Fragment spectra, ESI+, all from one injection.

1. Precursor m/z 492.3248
425.267:12%; 420.322:14%; 420.239:15%;
419.244:22%; 391.270:12%; 377.289:13%;
363.172:100% = C20H28O4P+ (C8H19N lost); 349.168:12%; 322.345:20% = C22H44N+ (C6H3O4P lost);
320.728:12%; 309.109:12%; 307.190:14%;
307.108:88% = C16H20O4P+ (C12H27N lost); 298.191:12%; 251.046:67% = C12H12O4P+;
244.101:12%; 237.105:13%; 229.192:13% = C17H25+;
219.101:13%; 206.148:13%; 199.181:14%;
191.103:12%; 185.080:19%; 174.133:14%;
162.060:18%; 155.014:18%; 140.065:12%;
104.945:12%
Interpretation: Ion formula probably C28H47NO4P+. This ion alone may not settle the call. (p = 0.65). It comes off at 8.3 min.

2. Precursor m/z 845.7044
843.700:9%; 782.569:10%; 725.551:9%;
723.492:8%; 703.662:9%; 662.617:13%;
661.614:25% = C43H81O4+ (C5H17N2O3P lost); 660.595:9%; 591.529:9%;
578.527:9% = C33H73NO4P+; 577.550:8%; 506.914:9%;
503.228:8%; 494.265:8%; 461.223:8%;
375.230:7%; 352.277:9%; 324.982:8%;
323.328:8% = C22H43O+; 263.105:7%; 185.077:15%;
184.072:100%; 168.134:9%; 126.048:9%;
124.997:7% = C4HN2O3+; 98.978:10%; 98.096:7% = C6H12N+;
86.094:9%
Interpretation: A weak lead: PC O-40:2, C48H94NO7P, [M+NH4]+. A better scan would help confirm this. (p = 0.69). It comes off at 8.2 min.

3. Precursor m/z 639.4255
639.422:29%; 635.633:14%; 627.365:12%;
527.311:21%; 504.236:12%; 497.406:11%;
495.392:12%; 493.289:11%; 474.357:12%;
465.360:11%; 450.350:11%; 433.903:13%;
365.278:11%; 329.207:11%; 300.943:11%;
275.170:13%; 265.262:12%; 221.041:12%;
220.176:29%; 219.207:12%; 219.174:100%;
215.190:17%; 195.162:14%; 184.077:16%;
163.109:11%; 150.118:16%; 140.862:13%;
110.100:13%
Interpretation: Ion formula probably C39H59O7+. This ion alone may not settle the call. Much of the strong signal is not assigned to this ion. It comes off at 8.5 min.

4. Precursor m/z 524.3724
418.250:10%; 411.400:11%; 386.672:11%;
384.352:42%; 383.354:100% = C24H47O3+ (C2H8NO4P lost); 353.707:9%;
353.362:22%; 352.357:22% = C23H46NO+ (C3H9O6P lost); 349.211:11% = C17H34O5P+ (C9H21NO2 lost);
341.202:10%; 332.718:12%; 327.327:19% = C21H43O2+ (C5H12NO5P lost);
290.216:11%; 270.057:10%; 238.120:10%;
231.101:10% = C14H15O3+; 206.120:10%; 188.103:12%;
176.077:9%; 173.017:16%; 168.044:11%;
137.131:11% = C10H17+; 136.115:11%; 133.080:9%;
125.095:15% = C8H13O+; 101.070:9%; 87.038:11%;
81.063:11%
Interpretation: Ion formula probably C26H55NO7P+. Likely class: Glycerophospholipids. (p = 0.57). It comes off at 8.4 min.

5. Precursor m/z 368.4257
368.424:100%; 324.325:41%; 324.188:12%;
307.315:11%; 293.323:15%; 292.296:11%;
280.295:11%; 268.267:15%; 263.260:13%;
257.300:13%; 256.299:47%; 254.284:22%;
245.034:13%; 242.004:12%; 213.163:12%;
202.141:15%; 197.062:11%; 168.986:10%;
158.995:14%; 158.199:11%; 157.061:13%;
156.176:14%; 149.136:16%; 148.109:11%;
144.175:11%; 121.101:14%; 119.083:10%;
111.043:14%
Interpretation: C25H54N+; most likely C25H54N as [M]+. No structure assigned. Much of the strong signal is not assigned to this ion. It comes off at 8.2 min.

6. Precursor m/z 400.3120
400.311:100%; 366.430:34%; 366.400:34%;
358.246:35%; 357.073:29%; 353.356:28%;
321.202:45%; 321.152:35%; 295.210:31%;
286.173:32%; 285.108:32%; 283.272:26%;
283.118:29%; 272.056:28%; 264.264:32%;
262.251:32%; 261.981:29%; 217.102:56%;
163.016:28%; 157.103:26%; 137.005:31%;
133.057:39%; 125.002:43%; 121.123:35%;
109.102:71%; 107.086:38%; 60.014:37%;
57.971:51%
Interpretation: Low-mass fragments fit 109.102 C8H13+, 107.086 C8H11+. No confident formula. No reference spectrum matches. It comes off at 8.0 min.

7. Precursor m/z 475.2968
431.410:8%; 420.248:9%; 373.292:8%;
364.173:23%; 363.216:10%; 363.172:32% = C20H28O4P+ (C8H16 lost);
331.212:9%; 308.116:19%; 307.109:46% = C16H20O4P+ (C12H24 lost);
296.217:9%; 267.086:9%; 264.988:9%;
252.046:9%; 251.045:100% = C12H12O4P+; 250.777:12%;
225.151:8%; 221.077:8%; 205.142:10%;
202.121:8%; 197.116:8%; 196.093:10%;
191.073:12%; 175.079:8%; 159.108:10%;
147.118:8%; 136.046:10%; 112.114:9%;
106.058:10%
Interpretation: Ion formula probably C28H44O4P+. A better scan would help confirm this. (p = 0.82). It comes off at 8.3 min.
Chance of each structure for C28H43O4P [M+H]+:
- CC(C)(C)CC(C)(C)c1ccc(OP(=O)(O)Oc2ccc(C(C)(C)CC(C)(C)C)cc2)cc1 (0.19)
- bis(4-tert-butylphenyl) 2-ethylhexyl phosphate, CCCCC(CC)COP(=O)(Oc1ccc(C(C)(C)C)cc1)Oc1ccc(C(C)(C)C)cc1 (0.14)
- bis(2,4-ditert-butylphenyl) hydrogen phosphate, CC(C)(C)c1ccc(OP(=O)(O)Oc2ccc(C(C)(C)C)cc2C(C)(C)C)c(C(C)(C)C)c1 (0.03)
- not listed (0.64)

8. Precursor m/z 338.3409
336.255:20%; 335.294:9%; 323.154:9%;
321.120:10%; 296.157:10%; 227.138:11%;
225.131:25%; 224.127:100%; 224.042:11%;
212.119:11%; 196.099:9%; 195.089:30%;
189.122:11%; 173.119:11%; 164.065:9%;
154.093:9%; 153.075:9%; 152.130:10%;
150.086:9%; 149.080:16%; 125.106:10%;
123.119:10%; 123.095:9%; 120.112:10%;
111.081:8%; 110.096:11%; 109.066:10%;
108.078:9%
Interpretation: Low-mass fragments fit 120.112 C4H14N3O+, 111.081 C7H11O+, 110.096 C7H12N+. No confident formula. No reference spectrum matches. It comes off at 8.3 min.

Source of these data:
Source given for the study: Homo sapiens
MS platform: maXis
Preparation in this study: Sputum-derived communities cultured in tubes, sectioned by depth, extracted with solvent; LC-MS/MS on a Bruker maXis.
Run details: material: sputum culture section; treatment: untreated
Dataset: 3D WinCF Tubes
Accession: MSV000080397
